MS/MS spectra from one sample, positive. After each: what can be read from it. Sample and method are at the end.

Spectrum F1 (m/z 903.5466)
strong (>30%): 311.262
medium (5-30%): 299.261 312.269 [C22H34N+] 391.228 419.217 434.265 452.277 453.279 462.260 463.265
weak (<5%): 401.208 420.225 474.264
Result: A weak lead: LPE 16:1, C21H42NO7P, [2M+H]+. Another ion of the same compound would help confirm this. Retention 6.5 min.

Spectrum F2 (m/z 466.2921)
strong (>30%): 325.277 [C20H37O3+]
medium (5-30%): 294.282 [C19H36NO+] 326.281
Result: A weak lead: LPE 17:1, C22H44NO7P, [M+H]+. Retention 6.7 min.

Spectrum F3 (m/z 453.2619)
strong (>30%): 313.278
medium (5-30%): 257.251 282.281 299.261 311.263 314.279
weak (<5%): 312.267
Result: Best ion formula, uncertain: C26H38NaO5+. Another ion of the same compound would help confirm this. Some main peaks are unassigned, so the spectrum may be mixed. Retention 6.7 min.

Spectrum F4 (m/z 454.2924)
strong (>30%): 313.279 [C19H37O3+]
medium (5-30%): 282.286 314.282 451.231
weak (<5%): 257.253
Result: Best ion formula, uncertain: C21H45NO7P+. Class: Glycerophospholipids. A better scan would help confirm this. Retention 6.9 min.

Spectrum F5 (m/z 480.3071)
strong (>30%): 339.292 [C21H39O3+]
medium (5-30%): 308.296 [C20H38NO+] 340.296
Result: A weak lead: LPE 18:1, C23H46NO7P, [M+H]+. A better scan would help confirm this. Retention 7.0 min.

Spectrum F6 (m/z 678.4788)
strong (>30%): 247.209 [C17H27O+] 291.235 [C19H31O2+]
medium (5-30%): 133.092 135.123 147.087 165.096 177.122 209.122 248.215 273.222 [C19H29O+] 289.254 [C20H33O+] 292.238 535.469 [C34H63O4+] 536.477 [C33H62NO4+] 537.484 538.488 [C33H64NO4+]
Result: Best ion formula, uncertain: C35H68NO11+. A better scan would help confirm this. Retention 7.6 min.
Chance of each structure for C35H64O11 [M+NH4]+: 0.17 CCCCCCCCCc1ccc(OCCOCCOCCOCCOCCOCCOCCOCCOCCOCCO)cc1; 0.10 CCCCCCC(C)(C)c1ccc(OCCOCCOCCOCCOCCOCCOCCOCCOCCOCCO)cc1; 0.73 none of these

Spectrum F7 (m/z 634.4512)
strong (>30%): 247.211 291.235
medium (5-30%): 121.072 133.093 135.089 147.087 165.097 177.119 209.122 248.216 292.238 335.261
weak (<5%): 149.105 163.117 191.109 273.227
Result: Ion formula C33H64NO10+; adduct and structure open. Retention 7.6 min.

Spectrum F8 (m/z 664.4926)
strong (>30%): 523.471 [C33H63O4+] 524.473
medium (5-30%): 95.092 268.269 299.260 [C18H35O3+] 412.276 521.453 525.468
Result: Likely the lipid PE 30:0 (C35H70NO8P, [M+H]+). A better scan would help confirm this. Retention 8.7 min.

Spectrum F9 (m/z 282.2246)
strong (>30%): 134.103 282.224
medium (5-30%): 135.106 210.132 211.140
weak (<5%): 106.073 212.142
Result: Best ion formula, uncertain: C17H32NS+. Retention 9.3 min.

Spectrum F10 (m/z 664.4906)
strong (>30%): 523.470 524.476
medium (5-30%): 268.268 [C17H34NO+] 299.260 [C18H35O3+] 300.263 521.454
weak (<5%): 522.455 525.475
Result: Likely the lipid PE 30:0 (C35H70NO8P, [M+H]+). A better scan would help confirm this. Retention 9.3 min.

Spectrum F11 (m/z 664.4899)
strong (>30%): 523.471 [C33H63O4+] 524.477
medium (5-30%): 268.269 299.264 521.454 525.478
Result: Likely the lipid PE 30:0 (C35H70NO8P, [M+H]+). A better scan would help confirm this. Retention 9.9 min.

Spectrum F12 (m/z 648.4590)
strong (>30%): 507.441 [C32H59O4+] 509.454
medium (5-30%): 508.443 510.455
weak (<5%): 237.228 280.270
Result: Best ion formula, uncertain: C34H67NO8P+. Class: Glycerophospholipids. A better scan would help confirm this. Retention 10.1 min.

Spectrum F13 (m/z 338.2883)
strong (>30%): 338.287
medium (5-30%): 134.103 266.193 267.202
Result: Ion formula C24H36N+; adduct and structure open. A better scan would help confirm this. Retention 10.3 min.

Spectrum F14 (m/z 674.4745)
strong (>30%): 303.307 [C22H39+] 321.318 [C22H41O+] 338.343 [C22H44NO+] 533.455
medium (5-30%): 109.109 111.120 114.101 121.110 135.124 142.131 149.137 205.202 237.225 [C16H29O+] 268.268 [C17H34NO+] 299.259 [C18H35O3+] 304.311 322.321 339.347 534.459 535.470 536.474 537.484
Result: Best ion formula, uncertain: C36H69NO8P+. Retention 10.6 min.

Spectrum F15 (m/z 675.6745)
strong (>30%): 321.317 [C22H41O+] 338.343 [C22H44NO+] 339.346 533.455 535.470
medium (5-30%): 109.110 121.110 163.152 226.224 237.226 240.237 254.254 268.266 [C17H34NO+] 280.265 [C18H34NO+] 299.262 303.309 [C22H39+] 304.311 322.320 534.457 536.473 537.488 538.485
Result: Ion formula C44H87N2O2+; adduct and structure open. A better scan would help confirm this. Retention 10.6 min.

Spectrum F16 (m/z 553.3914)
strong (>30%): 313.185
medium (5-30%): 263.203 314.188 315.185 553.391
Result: Likely formula C30H58O5S ([M+Na]+, ion C30H58NaO5S+). Retention 11.4 min.
Chance of each structure for C30H58O5S [M+Na]+: 0.37 Didodecyl 3,3'-sulphinylbispropionate, CCCCCCCCCCCCOC(=O)CC[S+]([O-])CCC(=O)OCCCCCCCCCCCC; 0.63 none of these

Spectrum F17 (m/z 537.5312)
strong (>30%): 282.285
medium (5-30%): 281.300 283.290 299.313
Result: Best ion formula, uncertain: C34H69N2O2+. Some main peaks are unassigned, so the spectrum may be mixed. Retention 11.6 min.

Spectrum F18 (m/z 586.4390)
strong (>30%): 418.250 [C24H37NO3P+] 474.313 [C28H45NO3P+] 475.316
medium (5-30%): 306.129 362.192 [C20H29NO3P+] 419.255 530.376 [C32H53NO3P+ loss of C4H8] 531.378
weak (<5%): 282.162 363.192 476.321
Result: Likely formula C36H60NO3P ([M+H]+, ion C36H61NO3P+). Class: Benzene and substituted derivatives. Retention 11.8 min.
Chance of each structure for C36H60NO3P [M+H]+: 0.11 CCCCN(CCCC)P(=O)(Oc1ccc(C(C)(C)C)cc1C(C)(C)C)Oc1ccc(C(C)(C)C)cc1C(C)(C)C (in silico); 0.03 CC(C)(C)c1cc(C(C)(C)C)c(OP(N)(=O)Oc2c(C(C)(C)C)cc(C(C)(C)C)cc2C(C)(C)C)c(C(C)(C)C)c1 (in silico); 0.86 none of these

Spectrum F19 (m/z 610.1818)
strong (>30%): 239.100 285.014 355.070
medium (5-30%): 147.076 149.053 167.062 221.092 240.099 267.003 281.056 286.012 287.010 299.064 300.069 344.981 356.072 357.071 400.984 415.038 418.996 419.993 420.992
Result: Reads as siloxane background ion. A better scan would help confirm this. Retention 12.1 min.

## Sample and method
Organism or sample type: Xanthomonas retroflexus and Paenibacillus amylolyticus
Instrument: microTOF LC
Preparation in this study: Agar plugs extracted with methanol, butanol and ethyl acetate, pooled, dried and redissolved in 20% methanol. Kinetex C18 column, water/acetonitrile with formic acid gradient, micrOTOF-Q II, positive ESI, data-dependent MS/MS.
Sample: treatment: co-culture interaction zone; medium: 50% tryptic soy agar; time: 24 h; extract: pooled methanol, butanol and ethyl acetate
Data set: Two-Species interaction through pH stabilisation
Keywords: Metabolomics, Bacteria
